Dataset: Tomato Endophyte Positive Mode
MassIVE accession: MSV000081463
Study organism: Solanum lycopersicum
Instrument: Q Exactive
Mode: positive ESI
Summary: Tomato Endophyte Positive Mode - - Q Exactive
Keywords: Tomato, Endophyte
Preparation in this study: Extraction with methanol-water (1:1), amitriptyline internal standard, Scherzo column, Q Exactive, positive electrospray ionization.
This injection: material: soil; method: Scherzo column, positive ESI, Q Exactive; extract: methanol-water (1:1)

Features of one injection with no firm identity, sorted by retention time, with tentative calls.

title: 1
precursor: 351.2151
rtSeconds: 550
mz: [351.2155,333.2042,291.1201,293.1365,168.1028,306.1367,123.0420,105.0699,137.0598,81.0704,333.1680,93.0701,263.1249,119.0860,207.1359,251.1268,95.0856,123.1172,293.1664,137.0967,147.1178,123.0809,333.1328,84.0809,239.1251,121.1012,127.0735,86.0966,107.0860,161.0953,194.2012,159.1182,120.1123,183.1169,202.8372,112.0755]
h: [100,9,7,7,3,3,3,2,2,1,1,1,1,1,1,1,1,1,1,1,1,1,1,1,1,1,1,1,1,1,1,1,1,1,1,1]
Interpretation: Mass differences fit H2O to 333.2042. Small ions: 147.1178 C11H15+, 137.0967 C9H13O+, 123.1172 C9H15+, 119.0860 C9H11+, 105.0699 C8H9+, 95.0856 C7H11+, 93.0701 C7H9+, 81.0704 C6H9+.

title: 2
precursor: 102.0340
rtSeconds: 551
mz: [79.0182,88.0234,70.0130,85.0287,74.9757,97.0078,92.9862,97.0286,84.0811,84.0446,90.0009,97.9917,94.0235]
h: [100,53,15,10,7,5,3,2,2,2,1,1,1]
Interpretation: No confident match or formula.

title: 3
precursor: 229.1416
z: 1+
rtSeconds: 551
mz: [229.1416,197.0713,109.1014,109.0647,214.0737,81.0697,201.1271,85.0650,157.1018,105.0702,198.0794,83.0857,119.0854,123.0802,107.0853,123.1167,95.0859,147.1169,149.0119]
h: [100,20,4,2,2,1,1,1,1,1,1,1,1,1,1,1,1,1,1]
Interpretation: Small ions: 81.0697 C6H9+.

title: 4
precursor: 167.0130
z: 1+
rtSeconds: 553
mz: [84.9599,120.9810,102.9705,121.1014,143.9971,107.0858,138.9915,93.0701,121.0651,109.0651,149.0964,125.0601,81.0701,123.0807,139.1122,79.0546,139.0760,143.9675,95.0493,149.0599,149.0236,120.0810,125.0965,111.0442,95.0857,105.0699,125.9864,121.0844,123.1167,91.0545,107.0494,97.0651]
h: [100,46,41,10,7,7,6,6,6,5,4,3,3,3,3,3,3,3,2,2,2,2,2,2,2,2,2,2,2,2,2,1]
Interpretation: Likely inorganic or metal-containing ion. A better scan would help confirm this. (p = 0.78)

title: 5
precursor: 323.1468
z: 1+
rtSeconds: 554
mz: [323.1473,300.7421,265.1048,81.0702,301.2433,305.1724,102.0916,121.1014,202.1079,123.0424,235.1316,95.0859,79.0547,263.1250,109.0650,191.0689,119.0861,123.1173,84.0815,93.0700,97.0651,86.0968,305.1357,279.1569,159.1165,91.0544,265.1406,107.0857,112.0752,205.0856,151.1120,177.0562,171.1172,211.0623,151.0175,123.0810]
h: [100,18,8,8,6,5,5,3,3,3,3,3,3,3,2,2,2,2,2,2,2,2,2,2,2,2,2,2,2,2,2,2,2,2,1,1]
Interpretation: Mass differences fit H2O to 305.1357, CO2 to 279.1569, C2H4O2 to 263.1250. Small ions: 123.1173 C9H15+, 121.1014 C9H13+, 119.0861 C9H11+, 109.0650 C7H9O+, 102.0916 C5H12NO+, 95.0859 C7H11+, 81.0702 C6H9+, 79.0547 C6H7+.

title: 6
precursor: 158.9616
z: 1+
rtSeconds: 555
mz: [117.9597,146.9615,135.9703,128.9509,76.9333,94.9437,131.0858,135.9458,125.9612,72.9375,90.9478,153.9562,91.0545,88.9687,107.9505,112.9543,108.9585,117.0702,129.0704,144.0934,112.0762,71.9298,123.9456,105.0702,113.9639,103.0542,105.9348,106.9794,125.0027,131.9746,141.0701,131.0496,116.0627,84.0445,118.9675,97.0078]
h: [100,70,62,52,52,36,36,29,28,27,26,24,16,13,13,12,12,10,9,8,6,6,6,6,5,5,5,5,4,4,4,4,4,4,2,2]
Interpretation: Likely inorganic or metal-containing ion. (p = 0.80)

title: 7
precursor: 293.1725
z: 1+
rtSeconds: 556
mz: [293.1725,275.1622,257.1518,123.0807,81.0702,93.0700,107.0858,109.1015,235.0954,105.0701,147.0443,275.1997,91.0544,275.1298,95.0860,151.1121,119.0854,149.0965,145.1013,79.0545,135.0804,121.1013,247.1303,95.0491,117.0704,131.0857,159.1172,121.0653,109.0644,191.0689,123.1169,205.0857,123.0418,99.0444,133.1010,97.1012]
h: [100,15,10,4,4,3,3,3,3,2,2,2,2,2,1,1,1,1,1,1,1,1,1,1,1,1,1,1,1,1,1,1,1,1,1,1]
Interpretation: Main product ions: 275.1622 C15H24NaO3+, 123.0807 C8H11O+. Likely formula C15H26O4 ([M+Na]+, ion C15H26NaO4+). (p = 0.82)

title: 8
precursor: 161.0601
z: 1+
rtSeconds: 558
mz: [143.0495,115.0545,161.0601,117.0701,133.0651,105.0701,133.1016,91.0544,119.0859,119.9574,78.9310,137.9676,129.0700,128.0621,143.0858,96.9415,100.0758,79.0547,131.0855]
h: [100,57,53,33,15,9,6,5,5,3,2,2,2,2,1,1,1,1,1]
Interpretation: Peaks explained: 143.0495 C10H7O+, 133.0651 C9H9O+, 117.0701 C9H9+, 115.0545 C9H7+, 105.0701 C8H9+, 91.0544 C7H7+. Likely formula C10H8O2 ([M+H]+, ion C10H9O2+). (p = 0.88)
